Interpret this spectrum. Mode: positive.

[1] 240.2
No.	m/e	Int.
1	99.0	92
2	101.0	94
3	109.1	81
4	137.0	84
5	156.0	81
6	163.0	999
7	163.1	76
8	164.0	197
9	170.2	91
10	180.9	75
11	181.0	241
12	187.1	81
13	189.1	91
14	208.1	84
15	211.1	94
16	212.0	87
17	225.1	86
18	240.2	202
Tentative composition C15H30NO+. Possibly formed in the source. Observed at 3.2 min.

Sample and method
Organism: Cyanobacteria
Acquired on: maXis
Preparation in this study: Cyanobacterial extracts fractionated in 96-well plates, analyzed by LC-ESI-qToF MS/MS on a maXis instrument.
Method: LC-ESI-qToF MS/MS, maXis
Project: Cyanobacteria
